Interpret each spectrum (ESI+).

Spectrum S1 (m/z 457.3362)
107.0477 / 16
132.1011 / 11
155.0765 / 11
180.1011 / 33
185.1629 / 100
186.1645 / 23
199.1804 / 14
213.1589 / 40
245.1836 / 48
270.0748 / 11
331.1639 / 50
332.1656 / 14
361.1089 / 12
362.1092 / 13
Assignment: Ion C23H45N4O5+, likely [M+H]+ of C23H44N4O5; structure open. A better scan would help confirm this. Confidence 0.78. Eluted at 4.8 min.
Peak assignments: m/z 245.1836 C12H25N2O3+ | m/z 213.1589 C11H21N2O2+ | m/z 199.1804 C11H23N2O+ | m/z 185.1629 C10H21N2O+ | m/z 180.1011 C10H14NO2+ | m/z 132.1011 C6H14NO2+

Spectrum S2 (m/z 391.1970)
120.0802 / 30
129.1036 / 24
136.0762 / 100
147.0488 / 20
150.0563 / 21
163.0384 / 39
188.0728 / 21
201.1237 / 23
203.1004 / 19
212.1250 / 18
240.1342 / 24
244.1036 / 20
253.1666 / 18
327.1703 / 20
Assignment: Small ions: 136.0762 C8H10NO+, 120.0802 C8H10N+. Eluted at 2.5 min.

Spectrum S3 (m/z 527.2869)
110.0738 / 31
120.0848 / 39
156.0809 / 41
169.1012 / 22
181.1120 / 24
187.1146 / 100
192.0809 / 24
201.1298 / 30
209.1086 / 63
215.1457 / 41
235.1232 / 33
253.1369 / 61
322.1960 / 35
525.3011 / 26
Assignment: Small ions: 169.1012 C13H13+, 156.0809 C11H10N+. Eluted at 3.9 min.

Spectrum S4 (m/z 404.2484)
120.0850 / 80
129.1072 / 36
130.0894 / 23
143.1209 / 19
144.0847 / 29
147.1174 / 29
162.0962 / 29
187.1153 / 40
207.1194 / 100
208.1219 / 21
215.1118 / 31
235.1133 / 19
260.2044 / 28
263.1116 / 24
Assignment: Small ions: 147.1174 C11H15+. Eluted at 4.0 min.

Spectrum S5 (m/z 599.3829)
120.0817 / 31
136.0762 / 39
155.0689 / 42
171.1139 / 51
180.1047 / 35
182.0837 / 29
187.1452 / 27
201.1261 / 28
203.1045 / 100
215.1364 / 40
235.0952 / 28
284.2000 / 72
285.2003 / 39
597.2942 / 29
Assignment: Small ions: 136.0762 C8H10NO+, 120.0817 C8H10N+. Eluted at 4.5 min.

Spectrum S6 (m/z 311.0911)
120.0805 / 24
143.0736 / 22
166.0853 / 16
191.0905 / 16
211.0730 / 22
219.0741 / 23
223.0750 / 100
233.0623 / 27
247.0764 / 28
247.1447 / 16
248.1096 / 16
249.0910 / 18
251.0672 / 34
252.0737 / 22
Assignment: Precursor loses CH2O2 + H2O to 247.0764. Small ions: 120.0805 C8H10N+. Eluted at 4.6 min.

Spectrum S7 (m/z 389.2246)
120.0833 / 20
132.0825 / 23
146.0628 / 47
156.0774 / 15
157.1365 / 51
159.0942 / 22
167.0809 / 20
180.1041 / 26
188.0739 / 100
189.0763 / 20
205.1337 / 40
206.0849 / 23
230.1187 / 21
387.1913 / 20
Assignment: No confident match or formula. Eluted at 4.3 min.

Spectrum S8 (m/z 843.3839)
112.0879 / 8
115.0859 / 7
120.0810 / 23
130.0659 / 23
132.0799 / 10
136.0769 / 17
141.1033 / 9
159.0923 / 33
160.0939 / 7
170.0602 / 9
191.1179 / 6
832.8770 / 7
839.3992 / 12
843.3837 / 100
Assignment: Small ions: 130.0659 C9H8N+, 120.0810 C8H10N+, 115.0859 C5H11N2O+. Eluted at 4.5 min.

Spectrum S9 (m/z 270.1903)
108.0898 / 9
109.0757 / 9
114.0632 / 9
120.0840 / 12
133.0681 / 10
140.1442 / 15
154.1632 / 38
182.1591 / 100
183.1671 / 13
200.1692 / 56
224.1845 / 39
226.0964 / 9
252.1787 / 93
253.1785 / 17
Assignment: Precursor loses H2O to 252.1787, CH2O2 to 224.1845. Small ions: 140.1442 C9H18N+, 109.0757 C6H9N2+. Eluted at 4.0 min.

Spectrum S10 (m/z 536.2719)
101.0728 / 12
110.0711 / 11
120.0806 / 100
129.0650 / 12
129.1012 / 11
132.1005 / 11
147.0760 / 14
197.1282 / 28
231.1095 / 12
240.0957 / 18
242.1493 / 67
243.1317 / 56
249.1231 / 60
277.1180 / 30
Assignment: Small ions: 120.0806 C8H10N+. Eluted at 3.5 min.

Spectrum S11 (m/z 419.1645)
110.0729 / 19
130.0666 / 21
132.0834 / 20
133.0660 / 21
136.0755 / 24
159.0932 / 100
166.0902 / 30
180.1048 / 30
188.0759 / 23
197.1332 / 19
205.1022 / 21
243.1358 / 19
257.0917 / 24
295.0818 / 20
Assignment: Not annotated. Eluted at 4.4 min.

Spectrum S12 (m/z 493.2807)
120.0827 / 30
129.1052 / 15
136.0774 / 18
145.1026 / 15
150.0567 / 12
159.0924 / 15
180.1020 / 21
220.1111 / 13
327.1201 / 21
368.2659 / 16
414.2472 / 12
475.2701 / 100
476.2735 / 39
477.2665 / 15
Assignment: Precursor loses H2O to 475.2701. Eluted at 4.3 min.

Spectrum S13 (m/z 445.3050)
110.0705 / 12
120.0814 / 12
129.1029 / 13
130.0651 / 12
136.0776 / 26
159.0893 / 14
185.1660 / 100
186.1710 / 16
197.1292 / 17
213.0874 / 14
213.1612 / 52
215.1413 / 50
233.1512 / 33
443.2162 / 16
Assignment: Best ion formula, uncertain: C21H41N4O6+. A better scan would help confirm this. Eluted at 3.3 min.

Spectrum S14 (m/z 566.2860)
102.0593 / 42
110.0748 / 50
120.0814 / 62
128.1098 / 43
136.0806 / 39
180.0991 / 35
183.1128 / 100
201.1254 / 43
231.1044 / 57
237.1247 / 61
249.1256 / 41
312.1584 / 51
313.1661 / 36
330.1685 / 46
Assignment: Small ions: 120.0814 C8H10N+. Eluted at 3.0 min.

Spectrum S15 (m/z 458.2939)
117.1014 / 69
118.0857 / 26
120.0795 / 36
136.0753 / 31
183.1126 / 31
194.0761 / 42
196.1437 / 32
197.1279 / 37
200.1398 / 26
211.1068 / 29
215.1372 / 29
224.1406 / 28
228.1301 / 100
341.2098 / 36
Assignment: Ion C21H40N5O6+, likely [M+H]+ of C21H39N5O6; structure open. A better scan would help confirm this. Confidence 0.84. Eluted at 3.5 min.
Peak assignments: m/z 228.1301 C5H18N5O5+ | m/z 211.1068 C10H15N2O3+ | m/z 200.1398 C9H18N3O2+ | m/z 197.1279 C10H17N2O2+ | m/z 196.1437 C10H18N3O+ | m/z 194.0761 C5H12N3O5+ | m/z 183.1126 C9H15N2O2+ | m/z 136.0753 C8H10NO+ | m/z 120.0795 C8H10N+ | m/z 118.0857 C5H12NO2+ | m/z 117.1014 C5H13N2O+

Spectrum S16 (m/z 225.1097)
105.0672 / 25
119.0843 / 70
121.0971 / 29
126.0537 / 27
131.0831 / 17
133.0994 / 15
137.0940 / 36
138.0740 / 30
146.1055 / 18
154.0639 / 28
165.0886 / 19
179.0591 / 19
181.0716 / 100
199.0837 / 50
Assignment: Precursor loses C2H4O2 to 165.0886. Eluted at 3.6 min.

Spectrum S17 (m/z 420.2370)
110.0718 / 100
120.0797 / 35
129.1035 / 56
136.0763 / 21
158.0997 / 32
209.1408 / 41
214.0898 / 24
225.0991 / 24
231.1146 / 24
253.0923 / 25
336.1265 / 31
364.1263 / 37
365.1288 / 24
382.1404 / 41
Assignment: Small ions: 136.0763 C8H10NO+. Eluted at 2.8 min.

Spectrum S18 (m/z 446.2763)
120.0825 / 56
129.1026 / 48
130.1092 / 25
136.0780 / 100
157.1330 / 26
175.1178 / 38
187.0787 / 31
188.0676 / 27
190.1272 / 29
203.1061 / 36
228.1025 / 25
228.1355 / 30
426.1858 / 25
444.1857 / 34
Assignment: Small ions: 129.1026 C6H13N2O+. Eluted at 3.1 min.

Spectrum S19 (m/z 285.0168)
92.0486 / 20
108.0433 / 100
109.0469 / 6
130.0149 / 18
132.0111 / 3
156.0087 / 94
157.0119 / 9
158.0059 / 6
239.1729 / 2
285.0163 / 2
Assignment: Candidate ion formulas, none certain: C10H9N2O6S+ 0.57. The first would be C10H8N2O6S as [M+H]+. Under C10H9N2O6S+: fragments: 108.0433 C6H6NO+, 92.0486 C6H6N+. Eluted at 3.6 min.

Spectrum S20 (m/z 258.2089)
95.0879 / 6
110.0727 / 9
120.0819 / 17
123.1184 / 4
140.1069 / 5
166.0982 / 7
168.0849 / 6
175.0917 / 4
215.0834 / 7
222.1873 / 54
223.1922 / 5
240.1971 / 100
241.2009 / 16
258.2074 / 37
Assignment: Precursor loses H2O to 240.1971, 2 H2O to 222.1873. Eluted at 3.4 min.

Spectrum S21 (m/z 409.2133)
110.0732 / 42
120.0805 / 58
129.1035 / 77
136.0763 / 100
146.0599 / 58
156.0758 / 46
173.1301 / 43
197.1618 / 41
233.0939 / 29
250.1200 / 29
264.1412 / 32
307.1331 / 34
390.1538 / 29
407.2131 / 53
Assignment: Small ions: 136.0763 C8H10NO+, 120.0805 C8H10N+. Eluted at 3.1 min.

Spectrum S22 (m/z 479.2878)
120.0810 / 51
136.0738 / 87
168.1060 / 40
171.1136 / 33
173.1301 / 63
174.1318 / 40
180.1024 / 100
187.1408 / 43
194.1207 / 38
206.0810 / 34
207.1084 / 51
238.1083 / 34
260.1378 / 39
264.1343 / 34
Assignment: Best ion formula, uncertain: C24H39N4O6+. A better scan would help confirm this. Confidence 0.56. Eluted at 4.4 min.
Peak assignments: m/z 264.1343 C13H18N3O3+ | m/z 260.1378 C14H18N3O2+ | m/z 238.1083 C12H16NO4+ | m/z 207.1084 C6H15N4O4+ | m/z 206.0810 C11H12NO3+ | m/z 180.1024 C10H14NO2+ | m/z 171.1136 C8H15N2O2+ | m/z 120.0810 C8H10N+

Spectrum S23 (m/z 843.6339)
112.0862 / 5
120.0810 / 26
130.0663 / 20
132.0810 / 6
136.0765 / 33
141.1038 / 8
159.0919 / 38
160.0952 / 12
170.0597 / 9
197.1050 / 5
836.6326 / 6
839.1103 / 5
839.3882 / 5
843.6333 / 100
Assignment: Small ions: 136.0765 C8H10NO+, 132.0810 C9H10N+, 120.0810 C8H10N+. Eluted at 4.5 min.

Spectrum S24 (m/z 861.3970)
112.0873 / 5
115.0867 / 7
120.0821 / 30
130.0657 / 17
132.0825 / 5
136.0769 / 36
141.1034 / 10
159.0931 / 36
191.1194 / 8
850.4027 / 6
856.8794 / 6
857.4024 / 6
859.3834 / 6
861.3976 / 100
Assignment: Small ions: 130.0657 C9H8N+, 115.0867 C5H11N2O+. Eluted at 4.5 min.

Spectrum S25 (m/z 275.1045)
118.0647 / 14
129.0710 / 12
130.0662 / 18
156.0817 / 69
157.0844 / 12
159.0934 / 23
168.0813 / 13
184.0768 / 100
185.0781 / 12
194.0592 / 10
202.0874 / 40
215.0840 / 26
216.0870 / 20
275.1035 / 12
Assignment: Precursor loses C2H4O2 to 215.0840. Small ions: 118.0647 C8H8N+. Eluted at 3.1 min.

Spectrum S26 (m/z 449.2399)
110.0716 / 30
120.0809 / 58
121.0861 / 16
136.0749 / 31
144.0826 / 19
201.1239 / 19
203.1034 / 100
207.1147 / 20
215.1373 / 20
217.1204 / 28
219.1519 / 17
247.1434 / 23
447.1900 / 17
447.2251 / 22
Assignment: Small ions: 120.0809 C8H10N+. Eluted at 2.9 min.

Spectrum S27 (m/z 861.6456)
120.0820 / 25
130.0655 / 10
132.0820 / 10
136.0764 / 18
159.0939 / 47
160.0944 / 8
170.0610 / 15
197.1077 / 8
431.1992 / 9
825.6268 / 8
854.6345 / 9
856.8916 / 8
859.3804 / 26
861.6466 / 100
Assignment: Precursor loses 2 H2O to 825.6268. Small ions: 136.0764 C8H10NO+, 130.0655 C9H8N+. Eluted at 4.5 min.

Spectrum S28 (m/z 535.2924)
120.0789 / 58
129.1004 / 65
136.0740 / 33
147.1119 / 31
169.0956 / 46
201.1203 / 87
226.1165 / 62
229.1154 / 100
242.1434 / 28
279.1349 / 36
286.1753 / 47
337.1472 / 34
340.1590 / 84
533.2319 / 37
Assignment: Small ions: 147.1119 C6H15N2O2+. Eluted at 3.6 min.

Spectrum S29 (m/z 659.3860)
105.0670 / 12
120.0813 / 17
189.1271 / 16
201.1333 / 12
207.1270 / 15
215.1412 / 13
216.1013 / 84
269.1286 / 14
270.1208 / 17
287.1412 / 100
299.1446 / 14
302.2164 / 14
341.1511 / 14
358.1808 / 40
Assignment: Small ions: 120.0813 C8H10N+. Eluted at 3.9 min.

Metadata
Listed for the study as a whole: Homo sapiens, Rattus norvegicus
MS platform: maXis
Preparation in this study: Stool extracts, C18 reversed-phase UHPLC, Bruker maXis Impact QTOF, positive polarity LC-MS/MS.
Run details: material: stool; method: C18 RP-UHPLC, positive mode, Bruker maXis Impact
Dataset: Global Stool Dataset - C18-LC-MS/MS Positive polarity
Tags: Stool
